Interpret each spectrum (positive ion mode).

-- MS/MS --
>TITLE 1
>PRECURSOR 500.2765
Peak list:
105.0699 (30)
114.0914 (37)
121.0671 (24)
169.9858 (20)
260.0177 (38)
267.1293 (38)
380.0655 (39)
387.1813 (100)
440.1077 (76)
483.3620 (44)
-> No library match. Formula: undetermined. By mass alone: 105.0699 C8H9+. RT = 0.5 min

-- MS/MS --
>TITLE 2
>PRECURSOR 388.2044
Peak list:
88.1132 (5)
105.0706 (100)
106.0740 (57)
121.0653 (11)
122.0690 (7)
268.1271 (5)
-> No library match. Formula: undetermined. By mass alone: 121.0653 C8H9O+, 105.0706 C8H9+, 88.1132 C5H14N+. RT = 0.5 min

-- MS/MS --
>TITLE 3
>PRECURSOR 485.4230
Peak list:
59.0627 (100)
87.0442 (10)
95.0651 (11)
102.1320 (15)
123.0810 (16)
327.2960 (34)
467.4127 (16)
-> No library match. Formula: undetermined. Losses from the precursor: H2O to 467.4127. By mass alone: 123.0810 C8H11O+, 87.0442 C4H7O2+. RT = 6.5 min

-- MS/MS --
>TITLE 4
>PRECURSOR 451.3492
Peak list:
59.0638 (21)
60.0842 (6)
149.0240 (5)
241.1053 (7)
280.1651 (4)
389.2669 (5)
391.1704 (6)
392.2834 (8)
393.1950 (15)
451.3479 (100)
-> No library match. Formula: undetermined. RT = 3.4 min

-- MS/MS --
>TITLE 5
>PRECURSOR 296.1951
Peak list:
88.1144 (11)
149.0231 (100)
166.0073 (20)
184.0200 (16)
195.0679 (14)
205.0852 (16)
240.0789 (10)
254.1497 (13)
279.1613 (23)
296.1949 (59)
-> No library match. Formula: undetermined. Losses from the precursor: C3H6 to 254.1497. RT = 11.8 min

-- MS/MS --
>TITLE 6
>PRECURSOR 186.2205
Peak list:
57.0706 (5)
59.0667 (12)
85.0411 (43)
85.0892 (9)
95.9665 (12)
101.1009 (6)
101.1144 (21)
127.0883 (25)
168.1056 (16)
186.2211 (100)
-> Ion formula probably C12H28N+. This scan alone may not settle the call. RT = 0.8 min

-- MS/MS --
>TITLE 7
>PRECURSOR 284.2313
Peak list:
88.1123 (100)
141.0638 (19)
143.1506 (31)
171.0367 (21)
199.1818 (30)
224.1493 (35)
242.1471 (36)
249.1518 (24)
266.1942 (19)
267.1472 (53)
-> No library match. Formula: undetermined. By mass alone: 88.1123 C5H14N+. RT = 6.2 min

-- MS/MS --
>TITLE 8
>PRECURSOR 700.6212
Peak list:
143.0162 (18) [C6H7O2S+]
413.3080 (30)
580.5383 (12)
602.5198 (15) [C35H72NO4S+ (loss of C7H14)]
683.5994 (100) [C42H83O4S+ (loss of NH3)]
700.6265 (49) [C42H86NO4S+ precursor]
-> [M+NH4]+ of C42H82O4S; a weak lead is octadecyl 3-(3-octadecoxy-3-oxopropyl)sulfanylpropanoate, CCCCCCCCCCCCCCCCCCOC(=O)CCSCCC(=O)OCCCCCCCCCCCCCCCCCC or something close to it. Confidence 0.52. RT = 9.9 min.
Candidates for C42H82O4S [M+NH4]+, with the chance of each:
octadecyl 3-(3-octadecoxy-3-oxopropyl)sulfanylpropanoate, CCCCCCCCCCCCCCCCCCOC(=O)CCSCCC(=O)OCCCCCCCCCCCCCCCCCC (52%)
CC(C)CCCCCCCCCCCCCCCOC(=O)CCSCCC(=O)OCCCCCCCCCCCCCCCC(C)C (11%)
something else (37%)

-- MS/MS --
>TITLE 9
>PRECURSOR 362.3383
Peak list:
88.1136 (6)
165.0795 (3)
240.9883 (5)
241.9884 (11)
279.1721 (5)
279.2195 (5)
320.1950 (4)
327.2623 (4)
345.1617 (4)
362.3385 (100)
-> Ion formula probably C22H45NNaO+. Another ion of the same compound would help confirm this. RT = 5.3 min

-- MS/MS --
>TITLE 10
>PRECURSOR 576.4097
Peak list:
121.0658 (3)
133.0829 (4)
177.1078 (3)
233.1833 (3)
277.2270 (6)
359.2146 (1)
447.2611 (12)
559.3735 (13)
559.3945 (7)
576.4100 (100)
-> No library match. Formula: undetermined. By mass alone: 121.0658 C8H9O+. RT = 1.0 min

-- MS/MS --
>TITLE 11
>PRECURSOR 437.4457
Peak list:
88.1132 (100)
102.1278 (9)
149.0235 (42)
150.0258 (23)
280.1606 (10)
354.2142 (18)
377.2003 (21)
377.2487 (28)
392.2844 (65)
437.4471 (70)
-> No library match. Formula: undetermined. By mass alone: 102.1278 C6H16N+, 88.1132 C5H14N+. RT = 12.5 min

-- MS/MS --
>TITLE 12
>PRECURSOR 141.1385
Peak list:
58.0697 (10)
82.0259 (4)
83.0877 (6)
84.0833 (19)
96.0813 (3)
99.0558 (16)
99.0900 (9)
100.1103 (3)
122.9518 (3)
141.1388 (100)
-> Ion formula probably C8H17N2+. The call may need more than this one scan. RT = 9.6 min

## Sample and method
Material: lipid standards
Method: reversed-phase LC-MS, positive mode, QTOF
Run type: standard
Project: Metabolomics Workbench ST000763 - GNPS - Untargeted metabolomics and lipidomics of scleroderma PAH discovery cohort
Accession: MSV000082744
